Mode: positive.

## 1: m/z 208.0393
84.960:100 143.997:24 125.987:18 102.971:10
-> Likely calcium adduct ion: CaC7H10N3O2+. Estimated probability 0.80. tR 4.5 min.

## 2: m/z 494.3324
125.096:100[C8H13O+] 143.107:83[C8H15O2+] 153.127:82[C10H17O+] 331.247:67 171.138:59[C10H19O2+] 85.029:53[C4H5O2+] 71.050:52[C4H7O+] 97.102:47[C7H13+] 135.117:43[C10H15+] 313.236:28
-> Tentatively CCCCCCCCCC(CC(=O)O)OC(=O)CC(CCC)OC1OC(C)C(O)C(O)C1O or a related isomer (C24H44O9, [M+NH4]+). Estimated probability 0.51. tR 4.6 min.

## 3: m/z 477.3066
125.096:100[C8H13O+] 153.128:96[C10H17O+] 143.107:66[C8H15O2+] 171.138:65[C10H19O2+] 97.102:61[C7H13+] 135.117:52[C10H15+] 83.086:28[C6H11+] 69.071:27[C5H9+] 161.117:22[C8H17O3+] 107.086:22[C8H11+]
-> Ion C24H45O9+, likely [M+H]+ of C24H44O9; structure open. Estimated probability 0.99. tR 4.6 min.
Chance of each structure for C24H44O9 [M+H]+: CCCCCCCC(CC(=O)O)OC(=O)CC(CCCCC)OC1OC(C)C(O)C(O)C1O, p=18%; CCCCCCCC(CC(=O)OC(CCCCC)CC(=O)O)OC1OC(C)C(O)C(O)C1O (in silico), p=7%; something else, p=75%

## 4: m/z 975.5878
499.288:100[C24H44NaO9+] 353.231:12[C18H34NaO5+] 183.100:12[C8H16NaO3+] 329.158:8[C14H26NaO7+]
-> Tentatively CCCCCCCC(CC(=O)O)OC(=O)CC(CCCCC)OC1OC(C)C(O)C(O)C1O or a related isomer (C24H44O9, [2M+Na]+). Class: Fatty Acyls. Another ion of the same compound would help confirm this. Estimated probability 0.52. tR 4.6 min.

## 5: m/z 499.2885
499.287:100[C24H44NaO9+ precursor] 183.099:16[C8H16NaO3+] 353.228:16 329.157:11[C14H26NaO7+] 169.046:2 187.058:2[C6H12NaO5+] 357.188:1 211.131:1[C10H20NaO3+] 495.596:1 412.080:1
-> Tentatively CCCCCCCC(CC(=O)O)OC(=O)CC(CCCCC)OC1OC(C)C(O)C(O)C1O or a related isomer (C24H44O9, [M+Na]+). Class: Fatty Acyls. Estimated probability 0.52. tR 4.6 min.
Chance of each structure for C24H44O9 [M+Na]+: CCCCCCCC(CC(=O)O)OC(=O)CC(CCCCC)OC1OC(C)C(O)C(O)C1O, p=14%; CCCCCCCC(CC(=O)OC(CCCCC)CC(=O)O)OC1OC(C)C(O)C(O)C1O (in silico), p=5%; something else, p=81%

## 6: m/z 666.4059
85.029:100[C4H5O2+] 71.050:59[C4H7O+] 143.107:53[C8H15O2+] 125.096:52[C8H13O+] 129.055:37[C6H9O3+] 137.133:36[C10H17+] 179.143:34[C12H19O+] 161.117:33[C8H17O3+] 111.044:31[C6H7O2+] 97.102:30[C7H13+]
-> Tentatively CCCCCCC=CCC(CC(=O)O)OC(=O)CC(CCCCC)OC1OC(C)C(O)C(O)C1OC1OC(C)C(O)C(O)C1O or a related isomer (C32H56O13, [M+NH4]+). Class: Fatty Acyls. Estimated probability 0.50. tR 4.7 min.
Chance of each structure for C32H56O13 [M+NH4]+: CCCCCCC=CCC(CC(=O)O)OC(=O)CC(CCCCC)OC1OC(C)C(O)C(O)C1OC1OC(C)C(O)C(O)C1O, p=15%; something else, p=85%

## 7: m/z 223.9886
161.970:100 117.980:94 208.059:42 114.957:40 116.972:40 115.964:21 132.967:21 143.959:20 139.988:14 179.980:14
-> Reads as inorganic or metal-containing ion. Estimated probability 0.80. tR 4.7 min.

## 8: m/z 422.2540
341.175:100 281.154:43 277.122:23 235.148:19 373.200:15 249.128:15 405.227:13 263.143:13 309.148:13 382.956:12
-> Ion C23H36NO6+, likely [M+NH4]+ of C23H32O6; structure open. tR 4.8 min.

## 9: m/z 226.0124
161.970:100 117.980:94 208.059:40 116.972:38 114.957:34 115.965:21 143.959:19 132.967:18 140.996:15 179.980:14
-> Reads as inorganic or metal-containing ion. Estimated probability 0.80. tR 4.8 min.

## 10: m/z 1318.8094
153.127:100[C10H17O+] 359.279:100 171.138:86[C10H19O2+] 135.117:45[C10H15+] 293.123:27 111.044:22[C6H7O2+] 129.055:22[C6H9O3+] 189.148:19[C10H21O3+] 97.065:12[C6H9O+] 341.269:11[C20H37O4+]
-> Best ion formula, uncertain: C64H120NO26+. Estimated probability 0.58. tR 4.9 min.

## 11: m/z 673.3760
673.377:100[C32H58NaO13+ precursor] 381.261:20[C20H38NaO5+] 315.105:18[C12H20NaO8+] 527.320:7[C26H48NaO9+] 211.130:7[C10H20NaO3+] 503.246:6[C22H40NaO11+] 169.047:3[C6H10NaO4+] 357.189:2[C16H30NaO7+] 333.116:2[C12H22NaO9+]
-> Tentatively Rha-Rha-C10-C10, CCCCCCCC(CC(=O)O)OC(=O)CC(CCCCCCC)OC1OC(C)C(O)C(O)C1OC1OC(C)C(O)C(O)C1O or a related isomer (C32H58O13, [M+Na]+). Class: Fatty Acyls. Estimated probability 0.65. tR 4.9 min.
Chance of each structure for C32H58O13 [M+Na]+: Rha-Rha-C10-C10, CCCCCCCC(CC(=O)O)OC(=O)CC(CCCCCCC)OC1OC(C)C(O)C(O)C1OC1OC(C)C(O)C(O)C1O, p=65%; CCCCCCCC(CC(=O)O)OC(=O)CC(CCCCCCC)OC1OC(C)C(O)C(OC2OC(C)C(O)C(O)C2O)C1O, p=6%; CCCCCCCC(CC(=O)O)OC(=O)CC(CCCCCCC)OC1(OC2OC(C)C(O)C(O)C2O)COC(C)C(O)C1O, p=5%; CCCCCC(C)C(CC(=O)O)OC(=O)CC(OC1OC(C)C(O)C(O)C1OC1OC(C)C(O)C(O)C1O)C(C)CCCCC, p=4%; something else, p=20%

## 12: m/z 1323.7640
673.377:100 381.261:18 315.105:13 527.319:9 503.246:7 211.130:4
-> Ion formula C64H116NaO26+; adduct and structure open. Much of the strong signal is not assigned to this ion. tR 4.9 min.

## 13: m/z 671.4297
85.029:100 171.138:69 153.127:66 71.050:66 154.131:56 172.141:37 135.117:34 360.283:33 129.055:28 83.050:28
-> Low-mass fragments fit 135.117 C10H15+, 85.029 C4H5O2+, 83.050 C5H7O+, 71.050 C4H7O+. Formula: undetermined. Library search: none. tR 4.9 min.

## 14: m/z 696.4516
696.455:100[C34H66NO13+ precursor] 359.278:59 153.127:44[C10H17O+] 171.138:43[C10H19O2+] 85.029:42[C4H5O2+] 71.050:26[C4H7O+] 129.055:23[C6H9O3+] 293.123:21[C12H21O8+] 111.044:12[C6H7O2+] 189.148:8
-> Ion formula C34H66NO13+; adduct and structure open. Estimated probability 0.99. tR 4.9 min.

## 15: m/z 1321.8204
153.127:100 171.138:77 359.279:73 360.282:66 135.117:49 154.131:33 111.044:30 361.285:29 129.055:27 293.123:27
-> Low-mass fragments fit 135.117 C10H15+, 129.055 C6H9O3+, 111.044 C6H7O2+. Formula: undetermined. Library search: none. tR 4.9 min.

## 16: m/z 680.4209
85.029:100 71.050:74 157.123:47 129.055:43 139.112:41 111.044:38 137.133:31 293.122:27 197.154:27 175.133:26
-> Low-mass fragments fit 157.123 C9H17O2+, 137.133 C10H17+, 111.044 C6H7O2+, 85.029 C4H5O2+, 71.050 C4H7O+. Formula: undetermined. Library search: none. tR 4.9 min.

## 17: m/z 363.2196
73.029:100[C3H5O2+] 105.001:98[C3H5O2S+] 57.071:55[C4H9+] 71.086:52[C5H11+] 85.102:34[C6H13+] 177.022:22[C6H9O4S+] 363.217:21[C18H35O5S+ precursor] 55.019:14[C3H3O+] 241.216:13[C15H29O2+] 99.117:5[C7H15+]
-> Best ion formula, uncertain: C18H35O5S+. Estimated probability 0.80. tR 5.0 min.
Chance of each structure for C18H34O5S [M+H]+: CCCCCCCCCCCCOC(=O)CCS(=O)CCC(=O)O (in silico), p=17%; something else, p=83%

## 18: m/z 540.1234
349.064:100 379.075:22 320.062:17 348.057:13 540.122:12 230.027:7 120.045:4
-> Ranked ion formulas (unconfirmed): C18H27N3O14P+, score 0.08. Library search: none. tR 5.0 min.

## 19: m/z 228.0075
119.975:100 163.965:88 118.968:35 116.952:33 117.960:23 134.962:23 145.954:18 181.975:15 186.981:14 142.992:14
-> Reads as inorganic or metal-containing ion. Estimated probability 0.80. tR 5.1 min.

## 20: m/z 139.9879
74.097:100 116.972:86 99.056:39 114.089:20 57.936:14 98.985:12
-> Reads as inorganic or metal-containing ion. This scan alone may not settle the call. Estimated probability 0.78. tR 5.1 min.

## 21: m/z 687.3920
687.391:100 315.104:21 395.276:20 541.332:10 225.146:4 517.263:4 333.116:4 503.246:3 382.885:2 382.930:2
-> Ion C33H60NaO13+, likely [M+Na]+ of C33H60O13; structure open. tR 5.1 min.

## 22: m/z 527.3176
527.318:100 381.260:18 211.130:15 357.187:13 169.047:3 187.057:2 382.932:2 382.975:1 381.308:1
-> Losses from the precursor: C6H10O4 to 381.260. Ranked ion formulas (unconfirmed): C23H47N2O11+, score 0.16. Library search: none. tR 5.1 min.

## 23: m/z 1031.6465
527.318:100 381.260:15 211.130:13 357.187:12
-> Ion formula C52H96NaO18+; adduct and structure open. Much of the strong signal is not assigned to this ion. tR 5.2 min.

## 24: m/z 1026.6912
153.127:100[C10H17O+] 359.278:86 171.138:77[C10H19O2+] 135.117:48[C10H15+] 85.029:18[C4H5O2+] 71.050:17[C4H7O+] 189.148:16[C10H21O3+] 97.065:11[C6H9O+] 341.268:10 95.086:8[C7H11+]
-> [2M+NH4]+ of C26H48O9; probably Rha-C10-C10, CCCCCCCC(CC(=O)O)OC(=O)CC(CCCCCCC)OC1OC(C)C(O)C(O)C1O or a near isomer. Class: Fatty Acyls. Another ion of the same compound would help confirm this. Estimated probability 0.72. tR 5.2 min.

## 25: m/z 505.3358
153.127:100[C10H17O+] 171.138:85[C10H19O2+] 135.117:53[C10H15+] 69.071:30[C5H9+] 189.148:24[C10H21O3+] 97.065:15[C6H9O+] 107.086:10[C8H11+] 95.086:10[C7H11+] 93.070:9[C7H9+] 83.086:8[C6H11+]
-> [M+H]+ of C26H48O9; probably Rha-C10-C10, CCCCCCCC(CC(=O)O)OC(=O)CC(CCCCCCC)OC1OC(C)C(O)C(O)C1O or a near isomer. Class: Fatty Acyls. Estimated probability 0.76. tR 5.2 min.
Chance of each structure for C26H48O9 [M+H]+: Rha-C10-C10, CCCCCCCC(CC(=O)O)OC(=O)CC(CCCCCCC)OC1OC(C)C(O)C(O)C1O, p=76%; something else, p=24%

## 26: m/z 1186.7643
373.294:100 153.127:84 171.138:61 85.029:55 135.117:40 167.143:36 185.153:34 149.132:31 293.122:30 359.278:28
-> Low-mass fragments fit 135.117 C10H15+, 85.029 C4H5O2+. Formula: undetermined. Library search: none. tR 5.2 min.

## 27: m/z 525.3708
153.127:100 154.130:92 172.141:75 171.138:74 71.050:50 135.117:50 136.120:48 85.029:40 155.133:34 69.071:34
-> Low-mass fragments fit 135.117 C10H15+, 85.029 C4H5O2+, 71.050 C4H7O+, 69.071 C5H9+. Formula: undetermined. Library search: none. tR 5.2 min.

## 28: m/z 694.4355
85.029:100[C4H5O2+] 71.050:58[C4H7O+] 171.138:46[C10H19O2+] 153.127:45[C10H17O+] 137.132:35[C10H17+] 135.117:33[C10H15+] 129.054:31[C6H9O3+] 189.148:31[C10H21O3+] 111.044:29[C6H7O2+] 179.143:26[C12H19O+]
-> Tentatively CCCCCCC=CCC(CC(=O)O)OC(=O)CC(CCCCCCC)OC1OC(C)C(O)C(O)C1OC1OC(C)C(O)C(O)C1O or a related isomer (C34H60O13, [M+NH4]+). Class: Fatty Acyls. Estimated probability 0.52. tR 5.2 min.
Chance of each structure for C34H60O13 [M+NH4]+: CCCCCCC=CCC(CC(=O)O)OC(=O)CC(CCCCCCC)OC1OC(C)C(O)C(O)C1OC1OC(C)C(O)C(O)C1O, p=17%; CCCCCC=CCCC(CC(=O)OC(CCCCCCC)CC(=O)O)OC1OC(C)C(O)C(O)C1OC1OC(C)C(O)C(O)C1O, p=3%; something else, p=80%

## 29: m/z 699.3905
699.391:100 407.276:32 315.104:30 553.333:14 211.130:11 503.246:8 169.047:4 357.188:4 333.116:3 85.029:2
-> Best ion formula, uncertain: C34H60NaO13+. Another ion of the same compound would help confirm this. tR 5.2 min.

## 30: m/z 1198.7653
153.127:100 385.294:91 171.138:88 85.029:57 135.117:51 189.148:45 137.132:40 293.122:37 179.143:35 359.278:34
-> Low-mass fragments fit 135.117 C10H15+, 85.029 C4H5O2+. Formula: undetermined. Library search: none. tR 5.2 min.

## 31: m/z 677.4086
85.029:100[C4H5O2+] 171.138:99[C10H19O2+] 153.127:89[C10H17O+] 137.132:75[C10H17+] 135.117:65[C10H15+] 293.122:61 179.143:56 95.086:56[C7H11+] 161.132:50[C12H17+] 111.044:46[C6H7O2+]
-> Ion C34H61O13+, likely [M+H]+ of C34H60O13; structure open. Estimated probability 0.76. tR 5.2 min.
Chance of each structure for C34H60O13 [M+H]+: CCCCCCCC=CC(CC(=O)O)OC(=O)CC(CCCCCCC)OC1OC(C)C(O)C(O)C1OC1OC(C)C(O)C(O)C1O (in silico), p=10%; CCCCCC=CCCC(CC(=O)OC(CCCCCCC)CC(=O)O)OC1OC(C)C(O)C(O)C1OC1OC(C)C(O)C(O)C1O, p=3%; something else, p=87%

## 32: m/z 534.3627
139.112:100[C9H15O+] 85.029:100[C4H5O2+] 71.050:98[C4H7O+] 157.122:80[C9H17O2+] 171.138:74[C10H19O2+] 123.117:74[C9H15+] 81.070:73[C6H9+] 137.132:71[C10H17+] 153.127:66[C10H17O+] 175.132:58
-> Ion C27H52NO9+, likely [M+NH4]+ of C27H48O9; structure open. This scan alone may not settle the call. Estimated probability 0.84. tR 5.2 min.

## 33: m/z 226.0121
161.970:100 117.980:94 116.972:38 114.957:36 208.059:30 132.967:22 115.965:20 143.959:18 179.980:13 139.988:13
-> Reads as inorganic or metal-containing ion. Estimated probability 0.80. tR 5.3 min.

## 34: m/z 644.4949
89.060:100[C4H9O2+] 133.086:55[C6H13O3+] 459.281:47[C20H43O11+] 644.494:44[C32H70NO11+ precursor] 382.921:14 177.112:14[C8H17O4+] 382.967:10
-> Ion C32H70NO11+, likely [M+NH4]+ of C32H66O11; structure open. Estimated probability 0.87. tR 5.3 min.
Chance of each structure for C32H66O11 [M+NH4]+: CCCCCCCCCCCCOCCOCCOCCOCCOCCOCCOCCOCCOCCOCCO, p=37%; CC(C)CC(C)CC(CC(C)C)OCCOCCOCCOCCOCCOCCOCCOCCOCCOCCO, p=6%; CCCCCCCCCCC(C)OCCOCCOCCOCCOCCOCCOCCOCCOCCOCCO (in silico), p=4%; something else, p=53%

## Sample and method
Organism or sample type: Pseudomonas aeruginosa
Instrument: Q Exactive Focus
Preparation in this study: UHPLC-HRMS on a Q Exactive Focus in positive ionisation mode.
Strain: PA14
Method: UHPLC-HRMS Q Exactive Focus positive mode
Genotype: M1 mutant
Data set: PA M1 PA14 dataset workshop material
